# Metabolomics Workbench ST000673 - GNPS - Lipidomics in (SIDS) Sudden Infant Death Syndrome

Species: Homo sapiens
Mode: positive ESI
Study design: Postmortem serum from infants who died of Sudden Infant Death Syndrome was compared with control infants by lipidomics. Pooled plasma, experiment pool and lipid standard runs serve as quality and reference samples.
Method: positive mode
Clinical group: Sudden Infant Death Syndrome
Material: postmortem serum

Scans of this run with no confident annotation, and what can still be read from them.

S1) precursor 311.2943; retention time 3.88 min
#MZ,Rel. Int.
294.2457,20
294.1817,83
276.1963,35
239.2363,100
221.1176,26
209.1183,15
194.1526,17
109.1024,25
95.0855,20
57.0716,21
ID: By mass alone: 95.0855 C7H11+.

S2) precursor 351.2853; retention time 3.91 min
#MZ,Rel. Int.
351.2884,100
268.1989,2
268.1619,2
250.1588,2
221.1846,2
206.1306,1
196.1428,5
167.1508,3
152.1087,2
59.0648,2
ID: Best ion formula, uncertain: C20H40NaO3+. This ion alone may not settle the call.

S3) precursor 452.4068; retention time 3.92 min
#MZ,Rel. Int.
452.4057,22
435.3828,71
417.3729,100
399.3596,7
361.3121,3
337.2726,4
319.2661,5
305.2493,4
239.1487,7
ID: Ion C28H54NO3+, likely [M+NH4]+ of C28H50O3; structure open.
Peak assignments: 452.4057 C28H54NO3+ precursor | 435.3828 C28H51O3+ (loss of NH3) | 417.3729 C28H49O2+ (loss of H2O + NH3)
Candidates for C28H50O3 [M+NH4]+, with the chance of each: 15-(5-nonylfuran-2-yl)pentadecanoic acid, CCCCCCCCCc1ccc(CCCCCCCCCCCCCCC(=O)O)o1: 40% | something else: 60%

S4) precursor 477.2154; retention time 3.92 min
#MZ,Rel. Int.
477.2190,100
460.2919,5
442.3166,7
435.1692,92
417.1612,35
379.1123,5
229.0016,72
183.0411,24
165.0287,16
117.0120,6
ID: Best ion formula, uncertain: C22H39O7P2+.
Peak assignments: 477.2190 C22H39O7P2+ precursor | 435.1692 C19H33O7P2+ (loss of C3H6) | 417.1612 C19H31O6P2+ (loss of C3H8O) | 229.0016 C5H11O6P2+

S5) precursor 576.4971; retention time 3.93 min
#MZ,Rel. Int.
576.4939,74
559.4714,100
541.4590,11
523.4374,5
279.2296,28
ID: Losses from the precursor: NH3 to 559.4714, H2O + NH3 to 541.4590.

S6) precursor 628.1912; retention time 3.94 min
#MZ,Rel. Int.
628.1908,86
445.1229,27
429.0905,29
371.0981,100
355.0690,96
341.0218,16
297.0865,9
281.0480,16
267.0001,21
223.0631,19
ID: Unknown.

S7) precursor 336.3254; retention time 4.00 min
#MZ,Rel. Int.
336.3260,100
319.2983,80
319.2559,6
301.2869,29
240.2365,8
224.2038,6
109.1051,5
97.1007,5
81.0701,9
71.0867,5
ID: Best ion formula, uncertain: C22H42NO+.
Peak assignments: 336.3260 C22H42NO+ precursor | 319.2983 C22H39O+ (loss of NH3) | 97.1007 C7H13+ | 81.0701 C6H9+

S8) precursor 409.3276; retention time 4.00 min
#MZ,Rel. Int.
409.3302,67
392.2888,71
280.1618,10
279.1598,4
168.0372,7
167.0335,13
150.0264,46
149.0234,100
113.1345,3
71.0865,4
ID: Best ion formula, uncertain: C23H46NaO4+. This ion alone may not settle the call.

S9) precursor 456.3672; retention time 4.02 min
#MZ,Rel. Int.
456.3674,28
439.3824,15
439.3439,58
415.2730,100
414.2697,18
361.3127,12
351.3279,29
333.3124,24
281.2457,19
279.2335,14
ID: The ion is C26H50NO5+. A better scan would help confirm this.

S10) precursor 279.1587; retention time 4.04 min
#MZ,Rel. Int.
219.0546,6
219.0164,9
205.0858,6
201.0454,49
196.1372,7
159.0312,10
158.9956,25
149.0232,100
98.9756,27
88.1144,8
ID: Best ion formula, uncertain: C16H23O4+. Possibly formed in the source.

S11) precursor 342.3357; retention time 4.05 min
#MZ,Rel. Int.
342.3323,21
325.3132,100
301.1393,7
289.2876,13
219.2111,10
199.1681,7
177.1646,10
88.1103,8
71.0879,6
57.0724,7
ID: Best ion formula, uncertain: C21H44NO2+. A better scan would help confirm this.

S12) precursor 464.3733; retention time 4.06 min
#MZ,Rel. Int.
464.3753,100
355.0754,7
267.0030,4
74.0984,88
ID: Best ion formula, uncertain: C28H50NO4+. A better scan would help confirm this.

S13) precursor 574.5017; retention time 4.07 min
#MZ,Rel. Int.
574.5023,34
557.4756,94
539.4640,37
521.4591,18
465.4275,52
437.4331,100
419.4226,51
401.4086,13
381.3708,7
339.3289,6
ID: Ion C33H68NO6+, likely [M+NH4]+ of C33H64O6; structure open.
Peak assignments: 574.5023 C33H68NO6+ precursor | 557.4756 C33H65O6+ (loss of NH3) | 539.4640 C33H63O5+ (loss of H2O + NH3) | 521.4591 C33H61O4+ (loss of 2 H2O + NH3) | 437.4331 C29H57O2+ (loss of C4H11NO4) | 381.3708 C25H49O2+ (loss of C8H19NO4)

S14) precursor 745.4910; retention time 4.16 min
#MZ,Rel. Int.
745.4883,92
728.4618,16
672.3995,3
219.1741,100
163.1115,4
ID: [M+NH4]+ of C44H61N3O6; best candidate, uncertain: CC(C)(C)c1cc(Cn2c(=O)n(Cc3cc(C(C)(C)C)c(O)c(C(C)(C)C)c3)c(=O)n(Cc3cc(C(C)(C)C)c(O)c(C(C)(C)C)c3)c2=O)ccc1O.
Peak assignments: 745.4883 C44H65N4O6+ precursor | 728.4618 C44H62N3O6+ (loss of NH3) | 219.1741 C15H23O+ | 163.1115 C11H15O+
Candidates for C44H61N3O6 [M+NH4]+, with the chance of each: CC(C)(C)c1cc(Cn2c(=O)n(Cc3cc(C(C)(C)C)c(O)c(C(C)(C)C)c3)c(=O)n(Cc3cc(C(C)(C)C)c(O)c(C(C)(C)C)c3)c2=O)ccc1O: 67% | something else: 33%

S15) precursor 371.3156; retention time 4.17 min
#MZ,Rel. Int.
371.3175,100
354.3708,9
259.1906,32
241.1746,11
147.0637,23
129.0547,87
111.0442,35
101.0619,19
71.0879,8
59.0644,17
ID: Best ion formula, uncertain: C22H43O4+. A better scan would help confirm this.
Peak assignments: 371.3175 C22H43O4+ precursor | 259.1906 C14H27O4+ (loss of C8H16) | 129.0547 C6H9O3+ | 111.0442 C6H7O2+

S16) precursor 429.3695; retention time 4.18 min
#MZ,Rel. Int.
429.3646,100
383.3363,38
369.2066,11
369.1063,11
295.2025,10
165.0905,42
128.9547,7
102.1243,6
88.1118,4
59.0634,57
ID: Best ion formula, uncertain: C24H49N2O4+. This ion alone may not settle the call.

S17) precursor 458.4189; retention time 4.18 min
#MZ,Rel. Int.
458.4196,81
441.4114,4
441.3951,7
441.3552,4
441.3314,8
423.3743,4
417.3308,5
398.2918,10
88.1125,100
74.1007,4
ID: Candidate ion formulas, none certain: C27H56NO4+, score 0.76. By mass alone: 88.1125 C5H14N+.

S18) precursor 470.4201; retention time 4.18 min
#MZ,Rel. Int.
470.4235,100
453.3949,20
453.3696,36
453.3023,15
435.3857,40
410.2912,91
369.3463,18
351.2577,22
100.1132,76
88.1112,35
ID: Best ion formula, uncertain: C28H56NO4+.

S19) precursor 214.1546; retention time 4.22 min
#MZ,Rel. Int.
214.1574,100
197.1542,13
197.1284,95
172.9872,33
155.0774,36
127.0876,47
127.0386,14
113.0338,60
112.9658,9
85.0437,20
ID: Candidate ion formulas, none certain: C10H20N3O2+, score 0.88. The first would be C10H19N3O2 as [M+H]+. Under C10H20N3O2+: peaks explained: 197.1284 C10H17N2O2+, 127.0876 C6H11N2O+, 113.0338 C4H5N2O2+. Losses from the precursor: NH3 to 197.1284.

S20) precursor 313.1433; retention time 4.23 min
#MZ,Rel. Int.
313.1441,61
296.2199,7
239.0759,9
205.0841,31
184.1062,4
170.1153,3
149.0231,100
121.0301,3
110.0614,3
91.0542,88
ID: Tentatively Benzyl butyl phthalate, CCCCOC(=O)c1ccccc1C(=O)OCc1ccccc1 or a related isomer (C19H20O4, [M+H]+). The call may need more than this one scan.
Peak assignments: 313.1441 C19H21O4+ precursor | 149.0231 C8H5O3+ (loss of C11H16O) | 91.0542 C7H7+
Candidates for C19H20O4 [M+H]+, with the chance of each: Benzyl butyl phthalate, CCCCOC(=O)c1ccccc1C(=O)OCc1ccccc1: 52% | something else: 48%

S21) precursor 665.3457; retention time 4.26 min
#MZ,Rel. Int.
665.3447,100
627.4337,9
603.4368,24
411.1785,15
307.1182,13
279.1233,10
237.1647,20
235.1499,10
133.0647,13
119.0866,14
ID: By mass alone: 119.0866 C9H11+.

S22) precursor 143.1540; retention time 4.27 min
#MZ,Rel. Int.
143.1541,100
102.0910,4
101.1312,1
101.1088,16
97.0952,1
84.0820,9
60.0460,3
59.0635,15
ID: Best ion formula, uncertain: C8H19N2+. The call may need more than this one scan.

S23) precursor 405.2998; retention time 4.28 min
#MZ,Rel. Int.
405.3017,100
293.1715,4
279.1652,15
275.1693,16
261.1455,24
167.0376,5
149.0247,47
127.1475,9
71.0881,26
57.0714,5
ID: By mass alone: 127.1475 C9H19+.

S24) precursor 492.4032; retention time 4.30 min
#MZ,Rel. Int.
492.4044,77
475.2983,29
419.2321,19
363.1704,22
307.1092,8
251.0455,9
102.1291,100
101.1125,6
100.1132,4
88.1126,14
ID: Best ion formula, uncertain: C30H54NO4+. The call may need more than this one scan.

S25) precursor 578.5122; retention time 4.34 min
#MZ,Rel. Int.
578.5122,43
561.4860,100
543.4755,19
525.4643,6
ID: Ion C36H68NO4+, likely [M+NH4]+ of C36H64O4; structure open.
Peak assignments: 578.5122 C36H68NO4+ precursor | 561.4860 C36H65O4+ (loss of NH3) | 543.4755 C36H63O3+ (loss of H2O + NH3) | 525.4643 C36H61O2+ (loss of 2 H2O + NH3)
Candidates for C36H64O4 [M+NH4]+, with the chance of each: CCCCCCC1C=CC(CCCCCCCC(=O)O)C(C=CCCCCCCCC(=O)O)C1CCCCCC: 30% | CCCCCC=CCC1C(CCCCCC)C=CC(CCCCCCCC(=O)O)C1CCCCCCCC(=O)O: 13% | CCCCCC1C=CC(CCCCCCCCC(=O)O)C(C=CCCCCCCCCC(=O)O)C1CCCCC: 9% | something else: 48%

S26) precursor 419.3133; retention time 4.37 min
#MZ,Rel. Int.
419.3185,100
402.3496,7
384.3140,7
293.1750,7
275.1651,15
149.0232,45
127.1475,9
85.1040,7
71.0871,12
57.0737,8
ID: The ion is C26H43O4+. A better scan would help confirm this.
Peak assignments: 419.3185 C26H43O4+ precursor | 293.1750 C17H25O4+ (loss of C9H18) | 275.1651 C17H23O3+ (loss of C9H20O) | 149.0232 C8H5O3+ | 127.1475 C9H19+
Candidates for C26H42O4 [M+H]+, with the chance of each: Diisononyl phthalate, CC(C)CCCCCCOC(=O)c1ccccc1C(=O)OCCCCCCC(C)C: 12% | Bis(3,5,5-trimethylhexyl) phthalate, CC(CCOC(=O)c1ccccc1C(=O)OCCC(C)CC(C)(C)C)CC(C)(C)C: 7% | bis(4,5-dimethylheptyl) benzene-1,2-dicarboxylate, CCC(C)C(C)CCCOC(=O)c1ccccc1C(=O)OCCCC(C)C(C)CC: 3% | something else: 78%

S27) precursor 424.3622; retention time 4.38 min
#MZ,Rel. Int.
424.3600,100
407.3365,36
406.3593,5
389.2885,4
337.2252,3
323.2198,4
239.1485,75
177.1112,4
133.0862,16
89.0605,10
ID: Losses from the precursor: NH3 to 407.3365. By mass alone: 89.0605 C4H9O2+.

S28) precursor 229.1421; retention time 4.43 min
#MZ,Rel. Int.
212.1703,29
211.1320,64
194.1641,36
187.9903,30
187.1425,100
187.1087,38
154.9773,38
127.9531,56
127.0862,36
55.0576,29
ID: Best ion formula, uncertain: C12H21O4+. The call may need more than this one scan.

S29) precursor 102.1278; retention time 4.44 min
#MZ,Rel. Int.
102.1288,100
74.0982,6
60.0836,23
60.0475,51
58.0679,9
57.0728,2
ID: Best ion formula, uncertain: C6H16N+.

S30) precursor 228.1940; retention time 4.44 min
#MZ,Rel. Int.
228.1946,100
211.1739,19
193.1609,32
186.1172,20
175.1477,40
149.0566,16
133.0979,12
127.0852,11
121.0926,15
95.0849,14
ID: The ion is C13H26NO2+. A better scan would help confirm this.
